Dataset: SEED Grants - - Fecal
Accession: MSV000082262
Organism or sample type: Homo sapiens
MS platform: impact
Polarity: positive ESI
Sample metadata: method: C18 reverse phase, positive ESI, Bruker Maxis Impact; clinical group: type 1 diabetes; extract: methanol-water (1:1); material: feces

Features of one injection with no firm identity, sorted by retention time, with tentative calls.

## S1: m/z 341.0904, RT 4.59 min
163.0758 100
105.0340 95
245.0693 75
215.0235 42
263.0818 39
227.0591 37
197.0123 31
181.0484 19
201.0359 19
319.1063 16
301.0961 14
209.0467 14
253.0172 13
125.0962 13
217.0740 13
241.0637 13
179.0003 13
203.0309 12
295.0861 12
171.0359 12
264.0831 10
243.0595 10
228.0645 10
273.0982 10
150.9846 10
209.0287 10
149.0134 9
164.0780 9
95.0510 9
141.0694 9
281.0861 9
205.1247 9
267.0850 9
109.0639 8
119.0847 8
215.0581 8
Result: Losses from the precursor: CH2O2 to 295.0861, C5H8O4 to 209.0467. Low-mass fragments fit 95.0510 C6H7O+. Formula: undetermined. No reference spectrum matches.

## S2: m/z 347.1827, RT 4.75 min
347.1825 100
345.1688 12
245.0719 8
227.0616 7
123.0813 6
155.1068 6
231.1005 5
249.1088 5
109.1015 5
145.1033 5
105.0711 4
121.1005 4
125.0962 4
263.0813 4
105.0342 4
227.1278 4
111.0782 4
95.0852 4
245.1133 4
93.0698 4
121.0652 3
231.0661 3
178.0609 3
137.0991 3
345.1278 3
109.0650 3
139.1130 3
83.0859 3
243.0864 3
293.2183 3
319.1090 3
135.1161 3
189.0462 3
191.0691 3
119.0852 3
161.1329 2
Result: Ion formula probably C20H27O5+. This spectrum alone may not be enough to confirm it. (p = 0.57)

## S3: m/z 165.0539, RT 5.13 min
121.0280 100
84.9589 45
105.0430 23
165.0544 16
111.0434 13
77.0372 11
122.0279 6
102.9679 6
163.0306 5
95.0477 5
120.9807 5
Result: Ion formula probably C9H9O3+. (p = 0.84)

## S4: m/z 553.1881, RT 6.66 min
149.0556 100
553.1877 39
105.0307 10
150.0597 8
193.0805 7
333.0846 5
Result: Formula candidates: C25H34ClN4O6S+ (score 0.11, explains 95%). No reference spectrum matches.

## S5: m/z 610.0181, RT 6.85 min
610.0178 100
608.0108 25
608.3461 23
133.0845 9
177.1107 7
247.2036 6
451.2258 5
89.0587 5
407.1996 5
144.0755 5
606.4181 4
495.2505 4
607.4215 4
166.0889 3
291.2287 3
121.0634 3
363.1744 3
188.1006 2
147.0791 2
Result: Low-mass fragments fit 144.0755 C5H10N3O2+, 89.0587 C4H9O2+. Often a marker: 89.0587 (polyethylene glycol unit); isomers are possible. Formula: undetermined. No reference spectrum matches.

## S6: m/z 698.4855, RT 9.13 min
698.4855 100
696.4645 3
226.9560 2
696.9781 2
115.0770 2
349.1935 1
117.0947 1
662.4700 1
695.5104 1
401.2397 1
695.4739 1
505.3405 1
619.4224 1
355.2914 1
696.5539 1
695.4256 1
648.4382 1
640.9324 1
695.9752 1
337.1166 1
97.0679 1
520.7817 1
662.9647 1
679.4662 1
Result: Losses from the precursor: 2 H2O to 662.4700. Ion formula probably C38H69NO8P+. This scan alone may not settle the call.

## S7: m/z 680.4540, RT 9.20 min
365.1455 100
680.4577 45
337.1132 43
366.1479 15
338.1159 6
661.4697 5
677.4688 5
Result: Formula candidates: C34H67NO10P+ (score 0.14, explains 69%); C41H62NO7+ (score 0.09, explains 69%). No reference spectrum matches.

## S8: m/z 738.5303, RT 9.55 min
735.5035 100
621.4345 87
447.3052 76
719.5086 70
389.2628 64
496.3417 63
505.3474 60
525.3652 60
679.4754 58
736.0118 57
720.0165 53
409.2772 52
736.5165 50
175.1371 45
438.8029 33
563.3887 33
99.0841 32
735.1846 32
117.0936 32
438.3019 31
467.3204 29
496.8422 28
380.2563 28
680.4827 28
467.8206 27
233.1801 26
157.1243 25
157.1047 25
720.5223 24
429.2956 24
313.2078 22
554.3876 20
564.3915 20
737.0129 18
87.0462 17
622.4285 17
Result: Losses from the precursor: H2O to 720.5223. Low-mass fragments fit 157.1243 C9H17O2+. Formula: undetermined. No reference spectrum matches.

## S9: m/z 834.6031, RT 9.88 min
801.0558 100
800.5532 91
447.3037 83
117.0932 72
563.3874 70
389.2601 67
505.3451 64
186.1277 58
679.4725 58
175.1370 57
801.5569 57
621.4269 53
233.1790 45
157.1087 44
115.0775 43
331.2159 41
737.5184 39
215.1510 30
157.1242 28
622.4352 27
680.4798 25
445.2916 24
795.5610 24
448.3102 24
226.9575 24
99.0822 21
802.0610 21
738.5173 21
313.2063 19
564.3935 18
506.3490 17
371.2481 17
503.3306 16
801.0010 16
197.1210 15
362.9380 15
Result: Low-mass fragments fit 157.1242 C9H17O2+, 115.0775 C6H11O2+. Formula: undetermined. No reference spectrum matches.

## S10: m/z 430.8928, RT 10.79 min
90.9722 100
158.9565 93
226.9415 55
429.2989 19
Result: Likely inorganic or metal-containing ion. (p = 0.80)
